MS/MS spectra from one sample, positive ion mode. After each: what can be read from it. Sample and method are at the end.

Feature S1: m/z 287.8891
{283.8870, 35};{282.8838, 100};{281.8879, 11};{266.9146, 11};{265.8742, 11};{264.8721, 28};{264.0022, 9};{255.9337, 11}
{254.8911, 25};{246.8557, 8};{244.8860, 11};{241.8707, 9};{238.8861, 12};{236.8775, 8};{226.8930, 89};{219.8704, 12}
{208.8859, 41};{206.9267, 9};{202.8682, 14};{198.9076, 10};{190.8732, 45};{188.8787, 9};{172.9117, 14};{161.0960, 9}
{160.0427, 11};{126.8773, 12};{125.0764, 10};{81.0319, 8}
Likely inorganic or metal-containing ion. A better scan would help confirm this. RT 892 s.

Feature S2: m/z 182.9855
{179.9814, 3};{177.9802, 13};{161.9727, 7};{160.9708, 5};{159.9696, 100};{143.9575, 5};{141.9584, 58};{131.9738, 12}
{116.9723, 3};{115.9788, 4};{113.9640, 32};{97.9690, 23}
Likely inorganic or metal-containing ion. RT 888 s.

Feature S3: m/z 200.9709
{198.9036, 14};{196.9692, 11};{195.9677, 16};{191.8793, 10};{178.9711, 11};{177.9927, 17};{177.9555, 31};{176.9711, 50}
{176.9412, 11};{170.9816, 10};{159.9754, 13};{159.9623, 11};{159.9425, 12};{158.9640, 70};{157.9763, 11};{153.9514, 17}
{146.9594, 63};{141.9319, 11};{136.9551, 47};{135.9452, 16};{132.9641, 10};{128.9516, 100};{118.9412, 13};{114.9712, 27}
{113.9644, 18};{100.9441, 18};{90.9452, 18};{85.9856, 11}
Likely inorganic or metal-containing ion. RT 898 s.

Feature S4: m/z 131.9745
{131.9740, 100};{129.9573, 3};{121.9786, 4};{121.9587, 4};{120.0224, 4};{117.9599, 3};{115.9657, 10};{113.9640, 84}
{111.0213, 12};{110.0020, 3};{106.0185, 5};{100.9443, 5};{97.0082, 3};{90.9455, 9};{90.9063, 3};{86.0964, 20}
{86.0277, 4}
Likely inorganic or metal-containing ion. RT 892 s.

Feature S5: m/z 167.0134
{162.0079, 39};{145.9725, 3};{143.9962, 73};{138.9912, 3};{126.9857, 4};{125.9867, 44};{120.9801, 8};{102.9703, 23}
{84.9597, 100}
Probably not a sample metabolite as such: manganese adduct ion, MnC6H10NO+. RT 893 s.

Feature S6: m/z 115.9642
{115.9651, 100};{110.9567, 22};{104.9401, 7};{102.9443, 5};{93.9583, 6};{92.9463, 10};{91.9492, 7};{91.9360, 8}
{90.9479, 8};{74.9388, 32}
Likely inorganic or metal-containing ion. A better scan would help confirm this. RT 886 s.

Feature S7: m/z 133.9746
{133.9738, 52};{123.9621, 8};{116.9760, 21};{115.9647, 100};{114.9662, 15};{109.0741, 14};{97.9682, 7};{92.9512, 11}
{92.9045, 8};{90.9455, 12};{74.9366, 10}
Likely inorganic or metal-containing ion. A better scan would help confirm this. RT 887 s.

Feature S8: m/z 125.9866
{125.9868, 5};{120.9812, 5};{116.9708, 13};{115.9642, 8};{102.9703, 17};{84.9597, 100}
Likely inorganic or metal-containing ion. RT 893 s.

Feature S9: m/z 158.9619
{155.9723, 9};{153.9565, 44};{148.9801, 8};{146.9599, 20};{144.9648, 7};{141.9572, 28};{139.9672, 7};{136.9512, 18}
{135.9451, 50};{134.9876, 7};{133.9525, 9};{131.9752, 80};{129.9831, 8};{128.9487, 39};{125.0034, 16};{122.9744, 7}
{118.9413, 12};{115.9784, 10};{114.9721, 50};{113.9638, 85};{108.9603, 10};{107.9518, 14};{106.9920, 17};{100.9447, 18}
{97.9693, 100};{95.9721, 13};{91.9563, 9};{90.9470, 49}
Likely inorganic or metal-containing ion. RT 900 s.

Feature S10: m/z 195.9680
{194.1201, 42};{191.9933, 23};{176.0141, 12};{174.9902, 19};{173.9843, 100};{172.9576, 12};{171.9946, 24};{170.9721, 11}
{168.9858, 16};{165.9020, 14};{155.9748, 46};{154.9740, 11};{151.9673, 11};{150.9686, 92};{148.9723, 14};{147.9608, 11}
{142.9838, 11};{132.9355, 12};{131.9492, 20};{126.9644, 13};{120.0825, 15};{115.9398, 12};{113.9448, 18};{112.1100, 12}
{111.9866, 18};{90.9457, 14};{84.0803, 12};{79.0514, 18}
Likely inorganic or metal-containing ion. A better scan would help confirm this. RT 900 s.

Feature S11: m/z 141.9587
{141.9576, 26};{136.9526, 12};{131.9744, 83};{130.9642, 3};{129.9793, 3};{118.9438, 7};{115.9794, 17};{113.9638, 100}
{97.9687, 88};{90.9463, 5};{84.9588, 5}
Likely inorganic or metal-containing ion. RT 895 s.

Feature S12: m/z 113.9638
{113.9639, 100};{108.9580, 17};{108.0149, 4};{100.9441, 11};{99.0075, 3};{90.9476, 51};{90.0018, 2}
Likely inorganic or metal-containing ion. RT 888 s.

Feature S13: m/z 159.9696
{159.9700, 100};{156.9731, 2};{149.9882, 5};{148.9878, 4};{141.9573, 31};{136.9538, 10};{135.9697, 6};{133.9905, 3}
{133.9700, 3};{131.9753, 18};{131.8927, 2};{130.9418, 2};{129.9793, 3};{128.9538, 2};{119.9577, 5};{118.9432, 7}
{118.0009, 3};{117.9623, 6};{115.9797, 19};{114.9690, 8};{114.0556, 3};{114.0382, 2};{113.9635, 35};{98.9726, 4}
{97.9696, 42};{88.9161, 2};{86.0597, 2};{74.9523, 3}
Likely inorganic or metal-containing ion. RT 890 s.

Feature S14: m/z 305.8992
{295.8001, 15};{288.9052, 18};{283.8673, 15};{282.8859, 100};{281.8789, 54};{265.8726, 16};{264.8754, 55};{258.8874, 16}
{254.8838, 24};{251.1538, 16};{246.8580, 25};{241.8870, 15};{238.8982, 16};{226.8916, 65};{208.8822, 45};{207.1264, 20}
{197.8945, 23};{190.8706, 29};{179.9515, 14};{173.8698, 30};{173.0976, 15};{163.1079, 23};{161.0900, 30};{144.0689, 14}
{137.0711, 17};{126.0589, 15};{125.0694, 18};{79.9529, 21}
Likely inorganic or metal-containing ion. A better scan would help confirm this. RT 893 s.

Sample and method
Organism: Mus musculus
Acquired on: maXis
Preparation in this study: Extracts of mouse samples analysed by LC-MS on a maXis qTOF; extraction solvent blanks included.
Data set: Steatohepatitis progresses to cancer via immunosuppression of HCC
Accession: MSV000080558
